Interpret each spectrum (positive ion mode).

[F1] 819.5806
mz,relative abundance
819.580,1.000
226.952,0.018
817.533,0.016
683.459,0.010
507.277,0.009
Tentative composition C42H84NaO13+. Another ion of the same compound would help confirm this. Observed at 22.4 min.

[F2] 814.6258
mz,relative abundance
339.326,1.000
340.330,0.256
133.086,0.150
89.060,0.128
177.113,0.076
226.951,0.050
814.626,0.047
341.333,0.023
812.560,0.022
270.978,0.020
Likely formula C42H84O13 ([M+NH4]+, ion C42H88NO13+). Confidence 0.84. Observed at 22.4 min.
Candidates for C42H84O13 [M+NH4]+, with the chance of each: 0.19 CCCCCCCCCCCCCCCCCCCC(=O)OCCOCCOCCOCCOCCOCCOCCOCCOCCOCCOCCO (in silico); 0.81 not listed
Peaks: 89.060: C4H9O2+; 133.086: C6H13O3+; 177.113: C8H17O4+; 339.326: C22H43O2+; 814.626: C42H88NO13+ (precursor)

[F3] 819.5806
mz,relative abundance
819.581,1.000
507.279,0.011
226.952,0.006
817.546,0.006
Tentative composition C42H84NaO13+. Another ion of the same compound would help confirm this. Observed at 22.4 min.

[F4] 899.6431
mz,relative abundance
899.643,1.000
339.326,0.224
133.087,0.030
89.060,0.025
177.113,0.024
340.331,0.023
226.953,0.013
Small ions: 133.087 C6H13O3+, 89.060 C4H9O2+. Formula: undetermined. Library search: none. Observed at 22.6 min.

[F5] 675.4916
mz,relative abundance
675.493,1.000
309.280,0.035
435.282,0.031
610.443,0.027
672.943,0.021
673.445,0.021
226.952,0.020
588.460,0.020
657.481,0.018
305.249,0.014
Likely formula C37H68N2O7 ([M+Na]+, ion C37H68N2NaO7+). Confidence 0.83. Observed at 22.8 min.
Candidates for C37H68N2O7 [M+Na]+, with the chance of each: 0.44 CC(C)CCCCCCCC=CCCC(=O)OC(CCCCCCCCCCCC(C)C)CC(=O)NCC(=O)NC(CO)C(=O)O; 0.15 CCCCCC=CCCCCCCCC(=O)OC(CCCCCCCC)CCCCCCCC(=O)NCC(=O)NC(CO)C(=O)O; 0.41 not listed
Peaks: 305.249: C20H33O2+; 309.280: C20H37O2+; 435.282: C22H40N2NaO5+; 588.460: C34H63NNaO5+ loss of C3H5NO2; 657.481: C37H66N2NaO6+ loss of H2O; 675.493: C37H68N2NaO7+ (precursor)

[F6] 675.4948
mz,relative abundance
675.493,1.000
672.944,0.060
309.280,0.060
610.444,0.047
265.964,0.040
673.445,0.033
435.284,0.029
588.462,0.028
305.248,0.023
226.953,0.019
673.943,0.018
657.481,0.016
Likely formula C37H68N2O7 ([M+Na]+, ion C37H68N2NaO7+). Class: Carboxylic acids and derivatives. Confidence 0.83. Observed at 22.8 min.
Candidates for C37H68N2O7 [M+Na]+, with the chance of each: 0.44 CC(C)CCCCCCCC=CCCC(=O)OC(CCCCCCCCCCCC(C)C)CC(=O)NCC(=O)NC(CO)C(=O)O; 0.15 CCCCCC=CCCCCCCCC(=O)OC(CCCCCCCC)CCCCCCCC(=O)NCC(=O)NC(CO)C(=O)O; 0.41 not listed
Peaks: 305.248: C20H33O2+; 309.280: C20H37O2+; 657.481: C37H66N2NaO6+ loss of H2O; 675.493: C37H68N2NaO7+ (precursor)

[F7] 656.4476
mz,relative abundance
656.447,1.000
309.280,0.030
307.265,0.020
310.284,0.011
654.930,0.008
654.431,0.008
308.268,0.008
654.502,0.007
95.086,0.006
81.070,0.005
Small ions: 95.086 C7H11+, 81.070 C6H9+. Formula: undetermined. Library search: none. Observed at 23.2 min.

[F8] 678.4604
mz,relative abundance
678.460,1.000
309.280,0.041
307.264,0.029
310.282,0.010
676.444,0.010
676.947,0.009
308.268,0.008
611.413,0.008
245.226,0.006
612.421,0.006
Tentative composition C39H60N5O5+. A better scan would help confirm this. Confidence 0.64. Observed at 23.2 min.
Peaks: 245.226: C18H29+; 307.264: C20H35O2+; 309.280: C20H37O2+; 678.460: C39H60N5O5+ (precursor)

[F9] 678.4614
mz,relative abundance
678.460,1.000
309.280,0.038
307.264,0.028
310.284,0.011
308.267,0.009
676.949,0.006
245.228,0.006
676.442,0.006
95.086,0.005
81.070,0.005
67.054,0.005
Tentative composition C39H60N5O5+. A better scan would help confirm this. Confidence 0.64. Observed at 23.3 min.
Peaks: 67.054: C5H7+; 81.070: C6H9+; 95.086: C7H11+; 245.228: C18H29+; 307.264: C20H35O2+; 309.280: C20H37O2+; 678.460: C39H60N5O5+ (precursor)

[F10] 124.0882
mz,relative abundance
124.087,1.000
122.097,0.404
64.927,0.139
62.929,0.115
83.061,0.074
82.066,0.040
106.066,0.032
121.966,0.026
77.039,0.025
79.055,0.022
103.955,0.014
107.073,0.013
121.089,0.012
Tentative composition C6H10N3+. Observed at 23.3 min.

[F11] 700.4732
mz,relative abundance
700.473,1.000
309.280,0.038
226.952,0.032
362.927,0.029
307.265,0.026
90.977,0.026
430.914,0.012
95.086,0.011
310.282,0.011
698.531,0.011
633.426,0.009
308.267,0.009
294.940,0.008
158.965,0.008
Small ions: 95.086 C7H11+. Formula: undetermined. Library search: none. Observed at 23.3 min.

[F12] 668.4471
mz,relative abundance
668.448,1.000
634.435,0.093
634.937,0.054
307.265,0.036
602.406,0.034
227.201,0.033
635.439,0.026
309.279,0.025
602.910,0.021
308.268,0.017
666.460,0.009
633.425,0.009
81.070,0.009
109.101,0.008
Small ions: 109.101 C8H13+, 81.070 C6H9+. Formula: undetermined. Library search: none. Observed at 23.7 min.

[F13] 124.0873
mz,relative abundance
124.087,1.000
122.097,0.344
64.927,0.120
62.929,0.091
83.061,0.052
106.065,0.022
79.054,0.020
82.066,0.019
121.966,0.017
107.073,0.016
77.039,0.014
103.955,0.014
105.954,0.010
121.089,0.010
Tentative composition C6H10N3+. Observed at 23.8 min.

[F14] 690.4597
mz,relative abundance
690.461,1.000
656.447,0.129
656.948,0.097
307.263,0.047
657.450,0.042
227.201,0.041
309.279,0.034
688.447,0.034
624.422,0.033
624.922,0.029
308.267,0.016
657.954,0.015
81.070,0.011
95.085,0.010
Small ions: 95.085 C7H11+, 81.070 C6H9+. Formula: undetermined. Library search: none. Observed at 23.8 min.

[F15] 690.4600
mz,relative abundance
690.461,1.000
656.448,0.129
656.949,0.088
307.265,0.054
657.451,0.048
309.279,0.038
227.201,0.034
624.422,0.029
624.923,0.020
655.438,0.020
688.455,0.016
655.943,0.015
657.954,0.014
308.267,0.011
Formula: undetermined. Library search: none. Observed at 23.9 min.

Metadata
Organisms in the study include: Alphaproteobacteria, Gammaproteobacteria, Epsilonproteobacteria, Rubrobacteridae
Mass spectrometer: maXis
Sample metadata: material: bacterial cells; extract: acetone extract of biomass; method: C18 reversed phase, positive ESI, maXis QToF
Project: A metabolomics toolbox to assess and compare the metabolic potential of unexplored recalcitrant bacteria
